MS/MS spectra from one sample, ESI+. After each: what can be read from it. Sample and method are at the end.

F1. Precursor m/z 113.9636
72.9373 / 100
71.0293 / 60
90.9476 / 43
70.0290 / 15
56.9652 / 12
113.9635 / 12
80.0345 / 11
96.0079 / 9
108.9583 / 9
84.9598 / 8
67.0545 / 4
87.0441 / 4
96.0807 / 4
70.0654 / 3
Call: Probably not a sample metabolite as such: iron adduct ion, FeC2H4NO+. Elutes at 2.5 min.

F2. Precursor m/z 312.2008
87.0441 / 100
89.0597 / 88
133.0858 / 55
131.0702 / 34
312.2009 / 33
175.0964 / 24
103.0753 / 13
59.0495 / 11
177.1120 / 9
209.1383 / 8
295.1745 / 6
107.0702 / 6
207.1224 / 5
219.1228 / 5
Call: Likely formula C13H26O7 ([M+NH4]+, ion C13H30NO7+). Elutes at 2.5 min.
Ranked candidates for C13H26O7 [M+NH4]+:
- COCCOCCOCCOCCOCCC(=O)OC: 29%
- OCCOCCOCCOCCOCCOCC1CO1: 4%
- COCCOCCOCCOCCOCCOCC=O: 4%
- none of these: 63%
Peak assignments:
- 59.0495: C3H7O+
- 87.0441: C4H7O2+
- 89.0597: C4H9O2+
- 103.0753: C5H11O2+
- 107.0702: C4H11O3+
- 131.0702: C6H11O3+
- 177.1120: C8H17O4+
- 207.1224: C9H19O5+
- 209.1383: C9H21O5+
- 219.1228: C10H19O5+ loss of C3H11NO2
- 295.1745: C13H27O7+ loss of NH3
- 312.2009: precursor

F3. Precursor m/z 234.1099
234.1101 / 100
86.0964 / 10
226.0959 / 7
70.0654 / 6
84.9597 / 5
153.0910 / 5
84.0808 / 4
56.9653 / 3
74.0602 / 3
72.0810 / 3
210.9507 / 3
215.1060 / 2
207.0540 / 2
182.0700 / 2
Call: Tentative composition C11H17NNaO3+. Elutes at 2.5 min.
Ranked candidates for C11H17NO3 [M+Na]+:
- Methoxamine, COc1ccc(OC)c(C(O)C(C)N)c1: 22%
- Mescaline, COc1cc(CCN)cc(OC)c1OC: 5%
- none of these: 73%
Peak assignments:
- 70.0654: C4H8N+
- 72.0810: C4H10N+
- 74.0602: C3H8NO+
- 84.0808: C5H10N+
- 86.0964: C5H12N+
- 153.0910: C9H13O2+ loss of C2H4NNaO
- 234.1101: precursor

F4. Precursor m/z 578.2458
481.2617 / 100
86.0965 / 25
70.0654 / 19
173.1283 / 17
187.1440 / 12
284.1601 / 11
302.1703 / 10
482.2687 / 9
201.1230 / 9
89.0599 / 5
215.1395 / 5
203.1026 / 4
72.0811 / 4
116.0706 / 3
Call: Tentative composition C20H45NNaO14S+. Another ion of the same compound would help confirm this. Elutes at 2.5 min.
Peak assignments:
- 70.0654: C4H8N+
- 86.0965: C5H12N+
- 89.0599: C4H9O2+
- 481.2617: C20H42NaO11+ loss of H3NO3S

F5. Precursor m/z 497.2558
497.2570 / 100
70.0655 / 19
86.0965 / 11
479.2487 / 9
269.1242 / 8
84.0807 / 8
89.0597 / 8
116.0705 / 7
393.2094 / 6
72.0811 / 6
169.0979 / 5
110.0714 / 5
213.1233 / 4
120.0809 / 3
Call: Small ions: 120.0809 C8H10N+, 116.0705 C5H10NO2+, 89.0597 C4H9O2+, 86.0965 C5H12N+, 84.0807 C5H10N+, 72.0811 C4H10N+, 70.0655 C4H8N+. Elutes at 2.5 min.

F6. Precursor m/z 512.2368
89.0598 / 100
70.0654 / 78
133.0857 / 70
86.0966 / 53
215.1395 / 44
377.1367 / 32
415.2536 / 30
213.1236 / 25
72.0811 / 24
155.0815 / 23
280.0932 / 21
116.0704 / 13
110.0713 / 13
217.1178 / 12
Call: Tentative composition C18H42NO13S+. Class: Organic sulfuric acids and derivatives. This scan alone may not settle the call. Elutes at 2.4 min.
Peak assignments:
- 89.0598: C4H9O2+
- 415.2536: C18H39O10+ loss of H3NO3S

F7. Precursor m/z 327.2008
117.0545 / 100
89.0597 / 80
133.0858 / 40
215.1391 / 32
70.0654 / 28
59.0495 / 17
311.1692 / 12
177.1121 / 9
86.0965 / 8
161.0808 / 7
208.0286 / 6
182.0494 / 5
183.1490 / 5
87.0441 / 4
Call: Small ions: 117.0545 C5H9O3+, 89.0597 C4H9O2+, 86.0965 C5H12N+, 70.0654 C4H8N+, 59.0495 C3H7O+. Elutes at 2.4 min.

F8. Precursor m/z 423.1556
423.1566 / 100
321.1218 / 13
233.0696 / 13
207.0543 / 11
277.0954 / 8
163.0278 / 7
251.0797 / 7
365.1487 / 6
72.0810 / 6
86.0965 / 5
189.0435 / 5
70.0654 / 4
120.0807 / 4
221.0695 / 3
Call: Likely metal adduct ion. Elutes at 2.4 min.

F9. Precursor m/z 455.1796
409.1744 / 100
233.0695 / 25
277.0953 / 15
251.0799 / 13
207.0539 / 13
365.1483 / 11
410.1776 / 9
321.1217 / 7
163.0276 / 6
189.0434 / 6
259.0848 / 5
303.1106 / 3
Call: Likely metal adduct ion. Elutes at 2.4 min.

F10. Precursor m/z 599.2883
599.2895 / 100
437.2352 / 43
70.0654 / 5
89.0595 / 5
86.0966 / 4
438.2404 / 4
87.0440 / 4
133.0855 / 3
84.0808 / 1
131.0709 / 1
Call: Precursor loses C6H10O5 to 437.2352. Small ions: 89.0595 C4H9O2+, 87.0440 C4H7O2+, 86.0966 C5H12N+, 70.0654 C4H8N+. Elutes at 2.5 min.

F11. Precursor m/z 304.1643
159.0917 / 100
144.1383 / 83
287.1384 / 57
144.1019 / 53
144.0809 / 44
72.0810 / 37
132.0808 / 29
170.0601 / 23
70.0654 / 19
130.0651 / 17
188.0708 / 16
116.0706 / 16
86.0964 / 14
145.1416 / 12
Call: Likely Val-trp, CC(C)C(N)C(=O)NC(Cc1c[nH]c2ccccc12)C(=O)O or a close isomer (C16H21N3O3, [M+H]+). Elutes at 2.5 min.
Ranked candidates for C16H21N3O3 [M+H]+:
- Val-trp, CC(C)C(N)C(=O)NC(Cc1c[nH]c2ccccc12)C(=O)O: 71%
- tryptophylvaline, CC(C)C(NC(=O)C(N)Cc1c[nH]c2ccccc12)C(=O)O: 4%
- 2-(2-aminopentanoylamino)-3-(1H-indol-3-yl)propanoic acid, CCCC(N)C(=O)NC(Cc1c[nH]c2ccccc12)C(=O)O: 3%
- none of these: 22%
Peak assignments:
- 70.0654: C4H8N+
- 72.0810: C4H10N+
- 86.0964: C5H12N+
- 116.0706: C5H10NO2+
- 130.0651: C9H8N+
- 132.0808: C9H10N+
- 144.0809: C10H10N+
- 144.1019: C7H14NO2+
- 144.1383: C8H18NO+
- 159.0917: C10H11N2+
- 170.0601: C11H8NO+
- 188.0708: C11H10NO2+
- 287.1384: C16H19N2O3+ loss of NH3

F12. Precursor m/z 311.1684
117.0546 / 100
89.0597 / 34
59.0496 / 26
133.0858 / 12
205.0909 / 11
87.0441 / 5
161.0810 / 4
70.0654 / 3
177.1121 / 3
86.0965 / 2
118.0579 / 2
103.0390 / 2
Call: [M+H]+ of C13H26O8; best candidate, uncertain: COC(=O)COCCOCCOCCOCCOCCO. Class: Carboxylic acids and derivatives. Elutes at 2.4 min.
Ranked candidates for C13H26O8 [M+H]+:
- COC(=O)COCCOCCOCCOCCOCCO: 63%
- none of these: 37%
Peak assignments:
- 59.0496: C3H7O+
- 87.0441: C4H7O2+
- 89.0597: C4H9O2+
- 117.0546: C5H9O3+
- 161.0810: C7H13O4+

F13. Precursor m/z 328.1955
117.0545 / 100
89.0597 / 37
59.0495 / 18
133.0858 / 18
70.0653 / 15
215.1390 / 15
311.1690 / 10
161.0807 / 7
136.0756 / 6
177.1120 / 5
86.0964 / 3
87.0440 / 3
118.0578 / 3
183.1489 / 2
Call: [M+NH4]+ of C13H26O8; best candidate, uncertain: O=COCCOCCOCCOCCOCCOCCO. Class: Carboxylic acids and derivatives. This scan alone may not settle the call. Elutes at 2.4 min.
Ranked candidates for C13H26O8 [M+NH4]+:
- O=COCCOCCOCCOCCOCCOCCO: 68%
- none of these: 32%
Peak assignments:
- 59.0495: C3H7O+
- 89.0597: C4H9O2+
- 117.0545: C5H9O3+
- 161.0807: C7H13O4+
- 177.1120: C8H17O4+
- 311.1690: C13H27O8+ loss of NH3

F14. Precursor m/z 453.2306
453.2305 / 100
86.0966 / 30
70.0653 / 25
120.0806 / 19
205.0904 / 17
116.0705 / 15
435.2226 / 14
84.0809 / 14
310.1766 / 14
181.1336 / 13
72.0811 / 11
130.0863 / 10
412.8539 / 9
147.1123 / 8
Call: Small ions: 147.1123 C6H15N2O2+, 120.0806 C8H10N+, 116.0705 C5H10NO2+, 86.0966 C5H12N+, 84.0809 C5H10N+, 72.0811 C4H10N+, 70.0653 C4H8N+. Tentative formulas, best first: C25H33N4O2S+ (85% of fragment height). Elutes at 2.4 min.

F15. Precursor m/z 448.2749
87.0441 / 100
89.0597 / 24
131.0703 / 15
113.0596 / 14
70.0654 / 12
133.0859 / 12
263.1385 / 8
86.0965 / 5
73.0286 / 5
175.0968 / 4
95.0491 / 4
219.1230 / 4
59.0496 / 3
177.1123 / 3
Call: Tentative composition C18H42NO11+. Elutes at 2.5 min.
Peak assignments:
- 73.0286: C3H5O2+
- 87.0441: C4H7O2+
- 89.0597: C4H9O2+
- 113.0596: C6H9O2+
- 131.0703: C6H11O3+

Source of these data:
Source: Homo sapiens
Mass spectrometer: Q Exactive
Study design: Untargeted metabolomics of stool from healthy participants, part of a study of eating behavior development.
Method: C18 RP-UHPLC, Q Exactive, positive mode
Extract: ethanol-water (9:1)
Clinical group: healthy
Material: stool
Dataset: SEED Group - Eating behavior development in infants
Tags: Metabolomics
Accession: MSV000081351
